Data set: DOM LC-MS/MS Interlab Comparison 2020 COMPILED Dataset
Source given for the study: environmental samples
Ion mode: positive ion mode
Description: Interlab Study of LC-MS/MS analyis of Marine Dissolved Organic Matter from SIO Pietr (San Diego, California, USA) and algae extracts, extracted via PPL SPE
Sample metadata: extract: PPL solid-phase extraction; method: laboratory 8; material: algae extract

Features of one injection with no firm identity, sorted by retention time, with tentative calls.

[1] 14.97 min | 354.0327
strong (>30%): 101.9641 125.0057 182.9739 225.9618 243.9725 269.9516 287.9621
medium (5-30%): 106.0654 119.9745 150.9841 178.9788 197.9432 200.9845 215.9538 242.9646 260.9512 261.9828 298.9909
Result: Likely inorganic or metal-containing ion.

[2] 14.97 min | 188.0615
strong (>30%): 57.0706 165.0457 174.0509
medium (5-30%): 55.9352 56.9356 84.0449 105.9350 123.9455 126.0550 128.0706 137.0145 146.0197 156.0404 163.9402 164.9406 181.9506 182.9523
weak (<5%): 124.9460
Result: By mass alone: 128.0706 C6H10NO2+, 126.0550 C6H8NO2+. No confident formula. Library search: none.

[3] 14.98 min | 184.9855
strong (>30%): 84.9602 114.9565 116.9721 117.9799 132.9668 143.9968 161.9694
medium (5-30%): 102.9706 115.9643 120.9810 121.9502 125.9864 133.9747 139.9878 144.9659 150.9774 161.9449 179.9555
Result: Likely inorganic or metal-containing ion.

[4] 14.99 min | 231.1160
strong (>30%): 141.0004 158.0270 [C6H8NO2S+ (loss of C4H11N)] 214.0896 [C10H16NO2S+ (loss of NH3)] 219.0123
medium (5-30%): 57.0706 [C4H9+] 93.0704 [C7H9+] 95.0496 [C6H7O+] 121.1015 [C9H13+] 121.1347 135.1169 [C10H15+ (loss of H4N2O2S)] 153.1273 [C10H17O+ (loss of H2N2OS)] 157.1017 171.1167 185.0961 185.1329 213.0907 213.1276 231.1122
Result: Best ion formula, uncertain: C10H19N2O2S+.

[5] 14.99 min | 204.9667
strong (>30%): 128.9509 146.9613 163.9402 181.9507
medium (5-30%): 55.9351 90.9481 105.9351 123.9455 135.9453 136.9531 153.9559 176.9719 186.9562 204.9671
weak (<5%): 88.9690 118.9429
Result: Likely inorganic or metal-containing ion.

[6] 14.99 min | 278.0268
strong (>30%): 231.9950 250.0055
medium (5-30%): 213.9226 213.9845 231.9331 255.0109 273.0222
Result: Likely metal adduct ion.

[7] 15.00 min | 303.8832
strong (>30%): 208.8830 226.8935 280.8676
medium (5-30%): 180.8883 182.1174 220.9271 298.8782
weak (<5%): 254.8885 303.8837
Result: Likely inorganic or metal-containing ion.

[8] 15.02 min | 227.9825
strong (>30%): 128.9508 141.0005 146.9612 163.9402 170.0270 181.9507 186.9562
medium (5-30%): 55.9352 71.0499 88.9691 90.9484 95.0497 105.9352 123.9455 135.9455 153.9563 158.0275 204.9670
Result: Likely inorganic or metal-containing ion.

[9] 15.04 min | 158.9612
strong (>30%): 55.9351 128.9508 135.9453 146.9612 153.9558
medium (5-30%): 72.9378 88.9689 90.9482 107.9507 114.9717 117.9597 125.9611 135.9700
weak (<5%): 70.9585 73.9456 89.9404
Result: Likely inorganic or metal-containing ion.

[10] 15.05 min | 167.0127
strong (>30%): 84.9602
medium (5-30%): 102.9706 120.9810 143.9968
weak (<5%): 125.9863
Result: Likely inorganic or metal-containing ion.

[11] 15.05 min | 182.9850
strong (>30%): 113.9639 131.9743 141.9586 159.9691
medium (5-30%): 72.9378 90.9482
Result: Likely inorganic or metal-containing ion.

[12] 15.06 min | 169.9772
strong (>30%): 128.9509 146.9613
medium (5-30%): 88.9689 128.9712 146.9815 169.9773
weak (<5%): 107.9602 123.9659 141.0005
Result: Likely inorganic or metal-containing ion.

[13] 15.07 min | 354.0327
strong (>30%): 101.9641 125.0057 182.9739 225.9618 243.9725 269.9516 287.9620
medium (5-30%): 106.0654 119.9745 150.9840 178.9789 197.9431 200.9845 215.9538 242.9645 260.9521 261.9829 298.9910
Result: Likely inorganic or metal-containing ion.

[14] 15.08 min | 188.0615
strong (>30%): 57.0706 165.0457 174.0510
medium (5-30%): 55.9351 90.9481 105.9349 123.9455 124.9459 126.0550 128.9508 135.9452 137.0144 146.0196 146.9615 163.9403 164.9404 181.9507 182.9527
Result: By mass alone: 126.0550 C6H8NO2+. No confident formula. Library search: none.

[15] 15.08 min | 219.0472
strong (>30%): 95.0496 [C6H7O+] 141.0004 [C6H5O2S+ (loss of C6H6)] 219.0473 [precursor]
medium (5-30%): 53.0393 [C4H5+] 77.0391 [C6H5+] 105.0451 172.9521 173.0965 175.1118 177.9664 195.9777 201.0910
weak (<5%): 157.1010 159.0804 [C11H11O+ (loss of COS)]
Result: [M+H]+ of C12H10O2S; best candidate, uncertain: Diphenylsulfone, O=S(=O)(c1ccccc1)c1ccccc1.
Chance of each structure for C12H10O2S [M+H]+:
  Diphenylsulfone, O=S(=O)(c1ccccc1)c1ccccc1, p=67%
  other, p=33%

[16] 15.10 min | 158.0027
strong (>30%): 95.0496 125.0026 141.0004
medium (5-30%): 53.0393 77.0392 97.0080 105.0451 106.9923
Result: By mass alone: 77.0392 C6H5+. No confident formula. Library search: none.

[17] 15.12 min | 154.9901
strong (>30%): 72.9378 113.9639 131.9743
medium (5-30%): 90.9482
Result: Likely inorganic or metal-containing ion.

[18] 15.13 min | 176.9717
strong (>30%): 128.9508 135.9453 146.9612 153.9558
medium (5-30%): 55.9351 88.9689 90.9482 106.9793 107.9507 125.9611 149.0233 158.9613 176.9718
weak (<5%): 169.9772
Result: Likely inorganic or metal-containing ion.

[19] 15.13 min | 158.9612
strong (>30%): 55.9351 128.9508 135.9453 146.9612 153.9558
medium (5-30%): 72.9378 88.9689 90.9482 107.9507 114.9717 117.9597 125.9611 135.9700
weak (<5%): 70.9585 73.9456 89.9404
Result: Likely inorganic or metal-containing ion.

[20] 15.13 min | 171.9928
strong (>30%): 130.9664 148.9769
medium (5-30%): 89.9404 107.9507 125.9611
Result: Likely inorganic or metal-containing ion.

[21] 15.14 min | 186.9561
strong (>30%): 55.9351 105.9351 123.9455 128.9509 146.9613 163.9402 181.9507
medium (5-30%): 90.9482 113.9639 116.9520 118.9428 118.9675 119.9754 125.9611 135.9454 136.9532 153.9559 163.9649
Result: Likely inorganic or metal-containing ion.

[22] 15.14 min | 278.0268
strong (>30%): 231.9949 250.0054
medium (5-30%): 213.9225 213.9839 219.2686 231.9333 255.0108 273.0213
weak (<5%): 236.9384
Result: Likely metal adduct ion.

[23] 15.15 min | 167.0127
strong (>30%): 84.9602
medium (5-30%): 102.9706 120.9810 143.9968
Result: Likely inorganic or metal-containing ion.

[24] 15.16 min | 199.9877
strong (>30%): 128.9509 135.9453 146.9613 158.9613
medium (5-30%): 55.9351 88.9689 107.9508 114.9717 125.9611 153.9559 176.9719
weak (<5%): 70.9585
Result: Likely inorganic or metal-containing ion.

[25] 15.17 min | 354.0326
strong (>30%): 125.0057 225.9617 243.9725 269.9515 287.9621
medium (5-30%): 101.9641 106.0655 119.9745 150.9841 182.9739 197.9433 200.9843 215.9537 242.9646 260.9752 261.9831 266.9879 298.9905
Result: Likely inorganic or metal-containing ion.
